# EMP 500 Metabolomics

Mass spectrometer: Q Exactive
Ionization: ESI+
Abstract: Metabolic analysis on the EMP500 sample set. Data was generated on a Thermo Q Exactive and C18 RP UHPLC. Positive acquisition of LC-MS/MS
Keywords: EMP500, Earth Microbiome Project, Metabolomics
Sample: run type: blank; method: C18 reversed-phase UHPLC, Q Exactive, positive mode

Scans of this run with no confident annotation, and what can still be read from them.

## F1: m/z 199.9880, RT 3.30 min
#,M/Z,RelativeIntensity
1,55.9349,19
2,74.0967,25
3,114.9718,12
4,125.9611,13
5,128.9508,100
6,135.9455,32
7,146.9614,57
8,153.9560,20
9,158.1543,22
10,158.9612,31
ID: Reads as inorganic or metal-containing ion.

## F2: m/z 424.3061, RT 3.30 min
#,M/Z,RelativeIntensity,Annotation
1,62.0606,5,C2H8NO+
2,80.9481,2,
3,81.0702,7,C6H9+
4,84.0808,4,C5H10N+
5,102.0914,100,C5H12NO+
6,123.1168,23,C9H15+
7,128.1071,2,
8,184.1700,5,C11H22NO+
9,302.1953,6,C15H28NO5+
10,424.3062,24,C24H42NO5+ (precursor)
ID: Ion C24H42NO5+, likely [M+H]+ of C24H41NO5; structure open.

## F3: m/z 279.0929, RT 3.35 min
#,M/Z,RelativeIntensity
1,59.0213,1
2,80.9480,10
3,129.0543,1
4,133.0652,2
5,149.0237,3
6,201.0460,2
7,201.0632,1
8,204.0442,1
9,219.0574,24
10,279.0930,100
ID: Best ion formula, uncertain: C18H16OP+.

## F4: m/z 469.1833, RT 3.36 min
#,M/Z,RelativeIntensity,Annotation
1,102.0912,5,
2,128.1295,3,
3,133.0650,53,C9H9O+
4,219.1199,3,
5,247.0131,3,
6,260.0147,3,
7,298.0146,3,
8,319.1153,21,C15H20NaO6+
9,407.9146,3,
10,469.1836,100,C24H30NaO8+ (precursor)
ID: Best ion formula, uncertain: C24H30NaO8+.

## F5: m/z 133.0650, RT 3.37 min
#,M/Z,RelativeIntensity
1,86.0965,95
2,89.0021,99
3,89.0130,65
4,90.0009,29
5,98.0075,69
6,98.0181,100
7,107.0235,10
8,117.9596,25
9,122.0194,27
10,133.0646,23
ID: By mass alone: 86.0965 C5H12N+. Often a marker: 86.0965 (leucine or isoleucine immonium); isomers are possible.

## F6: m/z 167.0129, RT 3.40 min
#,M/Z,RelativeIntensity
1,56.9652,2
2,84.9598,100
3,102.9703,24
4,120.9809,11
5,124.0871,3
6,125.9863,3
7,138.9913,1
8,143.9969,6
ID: Reads as inorganic or metal-containing ion.

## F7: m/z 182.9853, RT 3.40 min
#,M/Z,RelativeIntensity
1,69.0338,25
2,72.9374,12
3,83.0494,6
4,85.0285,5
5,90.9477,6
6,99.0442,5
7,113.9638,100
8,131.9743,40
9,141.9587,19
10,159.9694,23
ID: Reads as inorganic or metal-containing ion.

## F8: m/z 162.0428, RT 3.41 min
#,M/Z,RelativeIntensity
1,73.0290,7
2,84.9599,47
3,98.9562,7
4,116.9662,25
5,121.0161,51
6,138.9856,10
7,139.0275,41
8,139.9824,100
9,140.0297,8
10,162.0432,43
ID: No annotation.

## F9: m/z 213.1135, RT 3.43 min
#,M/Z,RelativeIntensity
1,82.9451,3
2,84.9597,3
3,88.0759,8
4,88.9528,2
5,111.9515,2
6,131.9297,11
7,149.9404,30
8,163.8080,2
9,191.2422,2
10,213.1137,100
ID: Reads as inorganic or metal-containing ion.

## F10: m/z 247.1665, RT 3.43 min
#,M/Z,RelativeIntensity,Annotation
1,70.0649,2,
2,80.9483,2,
3,92.9734,2,
4,93.8556,2,
5,124.0870,100,C6H10N3+
ID: Ion formula C12H19N6+; adduct and structure open. A better scan would help confirm this.

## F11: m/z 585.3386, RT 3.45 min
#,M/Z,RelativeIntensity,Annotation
1,81.0702,9,C6H9+
2,84.0810,7,C5H10N+
3,102.0915,10,C5H12NO+
4,123.1168,32,C9H15+
5,159.0654,26,C7H11O4+
6,202.1071,13,C9H16NO4+
7,216.1234,100,C10H18NO4+
8,324.2188,7,C18H30NO4+
9,371.2177,15,C18H31N2O6+
10,585.3396,15,C29H49N2O10+ (precursor)
ID: Best ion formula, uncertain: C29H49N2O10+.

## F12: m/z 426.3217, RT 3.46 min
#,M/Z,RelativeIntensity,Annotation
1,62.0604,2,
2,80.9482,3,
3,81.0699,5,C6H9+
4,84.0809,2,
5,102.0915,100,C5H12NO+
6,123.1167,19,C9H15+
7,128.1066,2,
8,184.1697,3,
9,387.8077,2,
10,426.3215,31,C24H44NO5+ (precursor)
ID: Ion C24H44NO5+, likely [M+H]+ of C24H43NO5; structure open.

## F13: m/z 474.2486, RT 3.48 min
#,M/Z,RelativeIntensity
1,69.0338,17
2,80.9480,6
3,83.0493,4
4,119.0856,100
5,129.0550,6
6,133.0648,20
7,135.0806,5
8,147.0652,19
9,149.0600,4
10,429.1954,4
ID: Candidate ion formulas, none certain: C26H36NO7+ (score 0.54, explains 86%); C19H41NO10P+ (score 0.14, explains 86%). Assuming C26H36NO7+: main product ions: 149.0600 C9H9O2+, 147.0652 C6H11O4+, 135.0806 C9H11O+, 133.0648 C9H9O+, 129.0550 C6H9O3+, 119.0856 C9H11+, 69.0338 C4H5O+.

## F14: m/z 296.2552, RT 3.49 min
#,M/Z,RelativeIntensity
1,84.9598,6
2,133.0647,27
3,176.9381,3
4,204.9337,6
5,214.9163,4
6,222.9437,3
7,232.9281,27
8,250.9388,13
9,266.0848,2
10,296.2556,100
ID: Ion formula C16H35NNaO2+; adduct and structure open. This ion alone may not settle the call.

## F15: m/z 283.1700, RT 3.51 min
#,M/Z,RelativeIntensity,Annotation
1,70.0048,4,
2,81.0701,5,C6H9+
3,89.0599,100,
4,110.1109,5,
5,133.0649,31,C9H9O+
6,133.0856,46,
7,226.7877,5,
8,236.9585,5,
9,239.1481,10,
10,276.9248,5,
ID: Best ion formula, uncertain: C19H23O2+. This ion alone may not settle the call.
